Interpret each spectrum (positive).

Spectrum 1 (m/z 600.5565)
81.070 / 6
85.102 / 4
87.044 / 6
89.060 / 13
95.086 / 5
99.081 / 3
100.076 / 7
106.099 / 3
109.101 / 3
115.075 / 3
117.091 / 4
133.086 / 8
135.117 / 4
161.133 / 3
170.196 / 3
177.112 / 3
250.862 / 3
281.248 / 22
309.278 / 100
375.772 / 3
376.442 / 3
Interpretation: Ion C36H74NO5+, likely [M+NH4]+ of C36H70O5; structure open. Retention 8.3 min.
Annotated peaks: 81.070 = C6H9+; 85.102 = C6H13+; 87.044 = C4H7O2+; 95.086 = C7H11+; 117.091 = C6H13O2+; 135.117 = C10H15+; 281.248 = C18H33O2+; 309.278 = C20H37O2+

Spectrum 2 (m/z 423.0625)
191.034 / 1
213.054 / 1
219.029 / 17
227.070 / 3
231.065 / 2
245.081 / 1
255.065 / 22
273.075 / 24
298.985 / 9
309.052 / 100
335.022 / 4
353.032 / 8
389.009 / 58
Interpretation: Formula candidates: C16H15N4O8S+ (83% of fragment height). Retention 8.4 min.

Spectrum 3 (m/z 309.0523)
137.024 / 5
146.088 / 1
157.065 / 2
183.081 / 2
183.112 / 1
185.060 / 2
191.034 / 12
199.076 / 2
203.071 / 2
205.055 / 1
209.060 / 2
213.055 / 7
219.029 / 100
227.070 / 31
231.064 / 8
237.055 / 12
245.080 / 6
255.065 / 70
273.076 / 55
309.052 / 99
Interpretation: Tentatively 3-chloro-6,8-dihydroxy-8-alpha-lapachone, CC1(C)OC2=C(CC1Cl)C(=O)c1c(O)cc(O)cc1C2=O or a related isomer (C15H13ClO5, [M+H]+). Retention 8.4 min.
Annotated peaks: 137.024 = C7H5O3+ (loss of C8H9ClO2); 191.034 = C10H7O4+ (loss of C5H7ClO); 213.055 = C13H9O3+ (loss of C2H5ClO2); 219.029 = C11H7O5+ (loss of C4H7Cl); 227.070 = C14H11O3+ (loss of CH3ClO2); 231.064 = C13H11O4+ (loss of C2H3ClO); 245.080 = C14H13O4+ (loss of CHClO); 255.065 = C15H11O4+ (loss of H3ClO); 273.076 = C15H13O5+ (loss of HCl); 309.052 = C15H14ClO5+ precursor
Structure candidates for C15H13ClO5 [M+H]+, most likely first: 3-chloro-6,8-dihydroxy-8-alpha-lapachone, CC1(C)OC2=C(CC1Cl)C(=O)c1c(O)cc(O)cc1C2=O 19%; CC1(Cl)CC2=C(CC1O)C(=O)c1c(O)ccc(O)c1C2=O 3%; none of these 78%

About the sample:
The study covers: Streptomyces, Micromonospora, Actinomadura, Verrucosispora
MS platform: Q Exactive
Study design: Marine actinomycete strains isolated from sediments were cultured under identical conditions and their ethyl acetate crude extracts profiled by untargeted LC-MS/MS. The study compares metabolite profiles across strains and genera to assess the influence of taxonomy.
Medium: medium A1
Strain: PTE-009
Material: bacterial culture crude extract
Time: 7 days
Extract: ethyl acetate
Method: Q Exactive, C18, positive mode
Study: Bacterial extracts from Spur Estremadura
